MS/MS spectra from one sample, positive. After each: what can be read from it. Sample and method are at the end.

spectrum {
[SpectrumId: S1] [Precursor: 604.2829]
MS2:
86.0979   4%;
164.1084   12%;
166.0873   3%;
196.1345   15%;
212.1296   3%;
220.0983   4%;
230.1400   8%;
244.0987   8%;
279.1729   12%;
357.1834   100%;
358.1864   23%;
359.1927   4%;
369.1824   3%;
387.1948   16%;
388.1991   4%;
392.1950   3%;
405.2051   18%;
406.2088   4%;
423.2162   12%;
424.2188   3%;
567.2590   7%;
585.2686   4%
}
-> Ranked ion formulas (unconfirmed): C37H38N3O5+, score 0.17. Retention time: 2.9 min.

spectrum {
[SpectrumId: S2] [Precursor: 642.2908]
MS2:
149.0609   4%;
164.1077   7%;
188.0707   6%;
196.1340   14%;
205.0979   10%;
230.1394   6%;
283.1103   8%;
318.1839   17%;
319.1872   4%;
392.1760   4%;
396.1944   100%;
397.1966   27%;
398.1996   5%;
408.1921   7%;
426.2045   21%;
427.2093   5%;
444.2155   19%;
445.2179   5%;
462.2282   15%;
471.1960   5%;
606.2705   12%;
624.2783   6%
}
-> Mass differences fit 2 H2O to 606.2705, C6H12O6 to 462.2282, C12H20O10 to 318.1839. Assigned ions: 606.2705 C29H40N3O11+, 283.1103 C16H15N2O3+, 205.0979 C11H13N2O2+, 196.1340 C11H18NO2+. Ion formula probably C29H44N3O13+. Retention time: 3.0 min.

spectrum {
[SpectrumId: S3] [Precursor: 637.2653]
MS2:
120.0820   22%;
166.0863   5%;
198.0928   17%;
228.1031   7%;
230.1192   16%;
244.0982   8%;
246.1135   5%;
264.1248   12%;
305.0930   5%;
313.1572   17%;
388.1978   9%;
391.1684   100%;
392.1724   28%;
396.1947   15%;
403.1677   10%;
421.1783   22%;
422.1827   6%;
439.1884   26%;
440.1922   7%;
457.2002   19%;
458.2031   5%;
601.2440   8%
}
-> Mass differences fit C6H12O6 to 457.2002, C12H20O10 to 313.1572. Retention time: 3.0 min.

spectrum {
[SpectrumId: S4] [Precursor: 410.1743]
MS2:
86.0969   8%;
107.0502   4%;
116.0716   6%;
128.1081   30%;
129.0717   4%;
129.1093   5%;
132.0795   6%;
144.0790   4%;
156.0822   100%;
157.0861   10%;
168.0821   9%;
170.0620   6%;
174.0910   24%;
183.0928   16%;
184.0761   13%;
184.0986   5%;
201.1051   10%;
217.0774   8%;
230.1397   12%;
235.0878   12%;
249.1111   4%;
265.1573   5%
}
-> Ion formula probably C18H29NNaO8+. This ion alone may not settle the call. Retention time: 3.1 min.

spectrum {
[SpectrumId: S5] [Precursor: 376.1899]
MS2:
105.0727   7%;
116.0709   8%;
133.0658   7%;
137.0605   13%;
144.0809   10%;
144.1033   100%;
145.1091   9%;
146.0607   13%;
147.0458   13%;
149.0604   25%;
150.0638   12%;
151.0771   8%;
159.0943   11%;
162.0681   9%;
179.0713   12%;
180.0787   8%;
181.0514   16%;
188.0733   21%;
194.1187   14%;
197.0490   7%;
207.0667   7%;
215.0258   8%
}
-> Ion formula probably C16H30N3O5S+. This scan alone may not settle the call. Retention time: 3.3 min.

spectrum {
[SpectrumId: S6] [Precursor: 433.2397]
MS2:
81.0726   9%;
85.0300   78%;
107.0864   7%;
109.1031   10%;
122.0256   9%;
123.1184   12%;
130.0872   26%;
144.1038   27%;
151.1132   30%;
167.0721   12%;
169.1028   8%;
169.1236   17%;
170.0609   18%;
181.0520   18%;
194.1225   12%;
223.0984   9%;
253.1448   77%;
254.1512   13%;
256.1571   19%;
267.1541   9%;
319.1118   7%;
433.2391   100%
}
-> Ion formula probably C20H37N2O6S+. This scan alone may not settle the call. Retention time: 3.3 min.

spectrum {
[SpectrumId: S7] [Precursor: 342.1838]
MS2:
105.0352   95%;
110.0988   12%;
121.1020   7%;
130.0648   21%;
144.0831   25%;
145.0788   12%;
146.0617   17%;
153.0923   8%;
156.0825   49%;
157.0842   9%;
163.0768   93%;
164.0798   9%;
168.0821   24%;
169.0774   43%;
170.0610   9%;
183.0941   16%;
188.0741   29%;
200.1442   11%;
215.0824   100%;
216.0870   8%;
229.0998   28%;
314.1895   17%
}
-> Mass differences fit CO to 314.1895. By mass alone: 110.0988 C7H12N+. Ranked ion formulas (unconfirmed): C19H24N3O3+, score 0.11. Retention time: 4.0 min.

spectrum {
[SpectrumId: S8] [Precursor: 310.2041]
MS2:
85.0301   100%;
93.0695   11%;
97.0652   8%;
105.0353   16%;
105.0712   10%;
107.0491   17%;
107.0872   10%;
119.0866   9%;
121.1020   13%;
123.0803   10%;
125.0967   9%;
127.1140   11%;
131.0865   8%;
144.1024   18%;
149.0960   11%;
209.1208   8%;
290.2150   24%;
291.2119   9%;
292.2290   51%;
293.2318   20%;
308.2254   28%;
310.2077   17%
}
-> Tentatively the lipid CAR 10:3 (C17H27NO4, [M+H]+). This scan alone may not settle the call. Retention time: 4.2 min.

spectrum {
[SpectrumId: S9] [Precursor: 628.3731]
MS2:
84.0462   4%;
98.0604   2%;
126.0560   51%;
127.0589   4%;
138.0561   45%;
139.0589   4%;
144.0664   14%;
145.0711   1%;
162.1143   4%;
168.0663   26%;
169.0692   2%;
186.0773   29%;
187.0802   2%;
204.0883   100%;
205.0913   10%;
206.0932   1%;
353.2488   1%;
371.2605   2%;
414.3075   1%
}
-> Composition C32H54NO11+; not identified further. This scan alone may not settle the call. Retention time: 4.3 min.

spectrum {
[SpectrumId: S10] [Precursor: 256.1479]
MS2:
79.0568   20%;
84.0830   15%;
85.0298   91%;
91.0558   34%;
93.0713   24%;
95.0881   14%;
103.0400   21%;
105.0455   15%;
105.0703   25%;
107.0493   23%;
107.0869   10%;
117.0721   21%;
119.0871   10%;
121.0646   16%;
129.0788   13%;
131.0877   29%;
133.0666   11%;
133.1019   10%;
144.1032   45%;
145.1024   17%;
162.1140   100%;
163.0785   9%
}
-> By mass alone: 95.0881 C7H11+, 93.0713 C7H9+, 84.0830 C5H10N+. Retention time: 4.4 min.

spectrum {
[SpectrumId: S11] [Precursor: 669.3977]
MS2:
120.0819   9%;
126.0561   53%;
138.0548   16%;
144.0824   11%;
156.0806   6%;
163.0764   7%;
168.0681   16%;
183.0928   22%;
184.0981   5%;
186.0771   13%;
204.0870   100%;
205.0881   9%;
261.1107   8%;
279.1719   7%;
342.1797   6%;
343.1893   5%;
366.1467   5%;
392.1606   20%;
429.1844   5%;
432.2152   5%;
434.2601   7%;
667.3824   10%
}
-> Fragment formulas: 204.0870 C8H14NO5+, 183.0928 C12H11N2+, 168.0681 C8H10NO3+, 126.0561 C6H8NO2+. Ion formula probably C34H57N2O11+. Retention time: 4.6 min.
Candidates for C34H56N2O11 [M+H]+, with the chance of each: 0.38 CC(=O)NC1C(OC2CCC3(C)C(C2)CC(O)C2C3CC(O)C3(C)C(C(C)CCC(=O)NCC(=O)O)CCC23)OC(CO)C(O)C1O; 0.62 other

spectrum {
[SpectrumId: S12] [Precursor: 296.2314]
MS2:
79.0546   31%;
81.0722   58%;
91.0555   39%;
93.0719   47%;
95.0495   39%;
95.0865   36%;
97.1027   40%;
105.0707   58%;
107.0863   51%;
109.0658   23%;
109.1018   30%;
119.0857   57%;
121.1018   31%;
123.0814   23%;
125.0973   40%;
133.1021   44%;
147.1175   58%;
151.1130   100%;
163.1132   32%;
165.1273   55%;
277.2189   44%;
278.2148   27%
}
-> Tentatively the lipid FA 18:3;O (C18H30O3, [M+H]+). The selected precursor is its M+1 isotope peak. Retention time: 4.7 min.

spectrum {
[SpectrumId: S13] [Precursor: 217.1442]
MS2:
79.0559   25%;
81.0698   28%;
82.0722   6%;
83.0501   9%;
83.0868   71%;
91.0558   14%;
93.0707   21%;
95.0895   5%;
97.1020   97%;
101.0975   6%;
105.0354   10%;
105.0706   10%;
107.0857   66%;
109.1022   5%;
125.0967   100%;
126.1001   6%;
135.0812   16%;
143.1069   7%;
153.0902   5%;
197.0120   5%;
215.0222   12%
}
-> Tentatively the lipid MG 8:0;O (C11H22O5, [M+H-H2O]+). This scan alone may not settle the call. Retention time: 4.8 min.

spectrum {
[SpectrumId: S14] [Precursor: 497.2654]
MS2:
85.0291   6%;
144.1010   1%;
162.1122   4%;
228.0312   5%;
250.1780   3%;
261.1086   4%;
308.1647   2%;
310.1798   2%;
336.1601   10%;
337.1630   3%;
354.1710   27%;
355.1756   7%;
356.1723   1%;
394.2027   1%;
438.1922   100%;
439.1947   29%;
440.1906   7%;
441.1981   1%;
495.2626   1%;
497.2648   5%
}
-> Mass differences fit C3H9N to 438.1922. Ranked ion formulas (unconfirmed): C28H37N2O6+, score 0.09. Retention time: 5.5 min.

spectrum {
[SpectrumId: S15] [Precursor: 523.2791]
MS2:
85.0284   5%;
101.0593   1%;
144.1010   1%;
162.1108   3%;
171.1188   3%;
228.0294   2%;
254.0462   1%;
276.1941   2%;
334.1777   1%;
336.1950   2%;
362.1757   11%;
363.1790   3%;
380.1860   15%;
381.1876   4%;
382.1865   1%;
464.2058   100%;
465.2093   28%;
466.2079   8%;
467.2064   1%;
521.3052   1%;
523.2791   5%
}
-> Ion formula probably C26H45NaO7P+. This ion alone may not settle the call. Some main peaks are unassigned, so the spectrum may be mixed. Retention time: 5.8 min.

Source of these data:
Sample origin: Homo sapiens
Instrument: maXis
Study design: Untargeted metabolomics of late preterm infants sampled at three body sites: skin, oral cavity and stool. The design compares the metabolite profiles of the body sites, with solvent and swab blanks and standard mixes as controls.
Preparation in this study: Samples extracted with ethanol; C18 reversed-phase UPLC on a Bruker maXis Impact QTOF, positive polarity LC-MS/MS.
Material: feces
Method: C18 RP-UPLC maXis Impact positive mode
Clinical group: healthy late preterm infant
MassIVE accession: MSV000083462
